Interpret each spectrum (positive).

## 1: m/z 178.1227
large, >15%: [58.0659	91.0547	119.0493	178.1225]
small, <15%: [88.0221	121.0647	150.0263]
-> Small ions: 121.0647 C8H9O+, 91.0547 C7H7+. Eluted at 150 s.

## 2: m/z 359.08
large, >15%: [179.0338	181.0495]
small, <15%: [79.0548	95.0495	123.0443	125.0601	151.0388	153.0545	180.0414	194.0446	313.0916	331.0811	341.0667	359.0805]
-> Small ions: 151.0388 C8H7O3+. Eluted at 140 s.

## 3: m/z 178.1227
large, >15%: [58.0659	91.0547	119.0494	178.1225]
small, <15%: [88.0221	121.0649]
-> Small ions: 121.0649 C8H9O+, 91.0547 C7H7+. Eluted at 144 s.

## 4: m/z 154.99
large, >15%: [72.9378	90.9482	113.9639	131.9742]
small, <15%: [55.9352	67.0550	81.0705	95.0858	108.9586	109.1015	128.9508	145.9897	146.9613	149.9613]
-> Reads as inorganic or metal-containing ion. Eluted at 151 s.

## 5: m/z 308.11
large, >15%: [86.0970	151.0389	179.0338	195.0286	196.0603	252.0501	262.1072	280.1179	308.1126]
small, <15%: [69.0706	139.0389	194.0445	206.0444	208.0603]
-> Small ions: 151.0389 C8H7O3+, 139.0389 C7H7O3+, 86.0970 C5H12N+. Eluted at 153 s.

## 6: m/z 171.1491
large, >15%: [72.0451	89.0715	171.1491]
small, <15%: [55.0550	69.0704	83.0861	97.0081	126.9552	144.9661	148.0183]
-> Small ions: 89.0715 C3H9N2O+, 83.0861 C6H11+, 69.0704 C5H9+. Eluted at 141 s.

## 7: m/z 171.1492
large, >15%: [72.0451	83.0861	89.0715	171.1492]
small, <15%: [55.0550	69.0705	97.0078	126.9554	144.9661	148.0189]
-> Small ions: 89.0715 C3H9N2O+, 83.0861 C6H11+. Eluted at 153 s.

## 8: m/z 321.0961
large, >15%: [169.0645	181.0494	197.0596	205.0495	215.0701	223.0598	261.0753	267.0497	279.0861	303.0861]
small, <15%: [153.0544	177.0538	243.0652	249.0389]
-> No confident match or formula. Eluted at 142 s.

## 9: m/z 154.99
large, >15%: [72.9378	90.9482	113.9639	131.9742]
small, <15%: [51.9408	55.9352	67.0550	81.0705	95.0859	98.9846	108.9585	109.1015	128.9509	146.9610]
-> Reads as inorganic or metal-containing ion. Eluted at 144 s.

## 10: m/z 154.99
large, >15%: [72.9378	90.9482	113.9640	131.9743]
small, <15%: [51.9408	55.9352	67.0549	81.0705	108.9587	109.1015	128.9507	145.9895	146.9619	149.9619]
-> Reads as inorganic or metal-containing ion. Eluted at 142 s.

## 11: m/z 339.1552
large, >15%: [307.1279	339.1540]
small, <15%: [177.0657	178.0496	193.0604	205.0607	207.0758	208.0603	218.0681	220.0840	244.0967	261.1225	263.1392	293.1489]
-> No confident match or formula. Eluted at 148 s.

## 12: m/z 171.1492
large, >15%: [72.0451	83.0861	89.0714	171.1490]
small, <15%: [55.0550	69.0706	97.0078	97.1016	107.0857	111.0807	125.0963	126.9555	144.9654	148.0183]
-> Small ions: 125.0963 C8H13O+, 97.1016 C7H13+, 89.0714 C3H9N2O+, 83.0861 C6H11+. Eluted at 146 s.

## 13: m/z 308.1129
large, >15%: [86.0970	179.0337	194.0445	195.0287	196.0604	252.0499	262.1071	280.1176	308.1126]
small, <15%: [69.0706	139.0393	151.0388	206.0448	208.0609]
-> Small ions: 151.0388 C8H7O3+, 139.0393 C7H7O3+, 86.0970 C5H12N+. Eluted at 151 s.

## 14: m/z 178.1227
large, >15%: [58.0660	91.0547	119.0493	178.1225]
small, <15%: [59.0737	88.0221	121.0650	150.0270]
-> Small ions: 121.0650 C8H9O+, 91.0547 C7H7+. Eluted at 148 s.

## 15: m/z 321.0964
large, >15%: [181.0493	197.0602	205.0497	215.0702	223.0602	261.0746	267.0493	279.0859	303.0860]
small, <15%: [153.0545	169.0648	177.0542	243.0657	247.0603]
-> Small ions: 153.0545 C8H9O3+. Eluted at 146 s.

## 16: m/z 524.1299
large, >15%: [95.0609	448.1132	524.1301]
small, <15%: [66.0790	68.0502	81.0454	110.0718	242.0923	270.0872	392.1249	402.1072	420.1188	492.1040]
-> Small ions: 110.0718 C5H8N3+, 95.0609 C5H7N2+. Eluted at 140 s.

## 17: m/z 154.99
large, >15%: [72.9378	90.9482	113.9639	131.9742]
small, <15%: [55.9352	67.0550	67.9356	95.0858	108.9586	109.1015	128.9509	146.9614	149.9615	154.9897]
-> Reads as inorganic or metal-containing ion. Eluted at 149 s.

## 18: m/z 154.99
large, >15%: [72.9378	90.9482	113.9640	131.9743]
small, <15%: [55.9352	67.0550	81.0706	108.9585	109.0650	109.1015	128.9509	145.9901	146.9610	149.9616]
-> Reads as inorganic or metal-containing ion. Eluted at 140 s.

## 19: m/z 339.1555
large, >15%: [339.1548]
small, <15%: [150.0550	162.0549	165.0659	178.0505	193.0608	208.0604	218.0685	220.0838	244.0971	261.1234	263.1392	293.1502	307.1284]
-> Small ions: 150.0550 C8H8NO2+. Eluted at 140 s.

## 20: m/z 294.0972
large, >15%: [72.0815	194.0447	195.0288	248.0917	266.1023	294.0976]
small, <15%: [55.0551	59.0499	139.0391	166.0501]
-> Small ions: 139.0391 C7H7O3+. Eluted at 153 s.

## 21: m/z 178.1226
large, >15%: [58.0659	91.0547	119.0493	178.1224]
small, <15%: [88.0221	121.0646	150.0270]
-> Small ions: 91.0547 C7H7+. Eluted at 146 s.

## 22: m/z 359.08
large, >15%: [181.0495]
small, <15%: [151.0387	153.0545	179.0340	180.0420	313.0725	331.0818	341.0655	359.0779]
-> Reads as calcium adduct ion (CaC17H19O6+). Eluted at 142 s.

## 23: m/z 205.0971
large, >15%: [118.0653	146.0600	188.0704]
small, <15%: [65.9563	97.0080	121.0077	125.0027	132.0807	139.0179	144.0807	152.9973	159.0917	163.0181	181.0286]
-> Small ions: 159.0917 C10H11N2+, 146.0600 C9H8NO+, 144.0807 C10H10N+, 132.0807 C9H10N+, 118.0653 C8H8N+. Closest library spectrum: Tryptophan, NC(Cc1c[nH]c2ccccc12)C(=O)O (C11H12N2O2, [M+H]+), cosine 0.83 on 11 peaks; too weak to name it. Eluted at 149 s.

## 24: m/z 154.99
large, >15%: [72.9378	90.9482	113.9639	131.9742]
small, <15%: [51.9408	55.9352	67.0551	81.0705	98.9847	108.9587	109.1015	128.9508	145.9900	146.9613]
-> Reads as inorganic or metal-containing ion. Eluted at 146 s.

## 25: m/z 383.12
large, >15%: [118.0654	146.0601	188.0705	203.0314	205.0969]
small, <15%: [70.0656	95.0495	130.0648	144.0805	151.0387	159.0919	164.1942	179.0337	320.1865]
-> Small ions: 146.0601 C9H8NO+, 118.0654 C8H8N+. Eluted at 143 s.

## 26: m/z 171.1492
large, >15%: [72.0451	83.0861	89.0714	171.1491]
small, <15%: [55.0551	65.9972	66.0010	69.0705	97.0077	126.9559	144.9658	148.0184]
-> Small ions: 89.0714 C3H9N2O+, 83.0861 C6H11+. Eluted at 150 s.

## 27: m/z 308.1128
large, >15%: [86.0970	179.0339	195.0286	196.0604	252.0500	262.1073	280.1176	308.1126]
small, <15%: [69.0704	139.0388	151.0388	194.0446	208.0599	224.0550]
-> Small ions: 139.0388 C7H7O3+, 86.0970 C5H12N+, 69.0704 C5H9+. Eluted at 144 s.

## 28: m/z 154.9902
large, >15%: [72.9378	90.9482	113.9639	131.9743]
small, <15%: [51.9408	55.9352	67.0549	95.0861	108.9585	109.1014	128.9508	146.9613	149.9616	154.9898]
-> Reads as inorganic or metal-containing ion. Eluted at 153 s.

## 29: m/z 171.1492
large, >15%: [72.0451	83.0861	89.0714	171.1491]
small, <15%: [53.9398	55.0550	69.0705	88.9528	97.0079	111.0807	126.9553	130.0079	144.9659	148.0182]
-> Small ions: 111.0807 C7H11O+, 89.0714 C3H9N2O+, 83.0861 C6H11+. Eluted at 143 s.

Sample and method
Source: Epicoccum nigrum
Acquired on: Q Exactive Plus
Study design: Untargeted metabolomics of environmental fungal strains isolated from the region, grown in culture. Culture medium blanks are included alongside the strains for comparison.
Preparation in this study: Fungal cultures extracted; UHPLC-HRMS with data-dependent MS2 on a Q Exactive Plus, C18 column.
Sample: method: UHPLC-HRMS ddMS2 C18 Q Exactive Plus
Data set: environmental fungi dataset 01
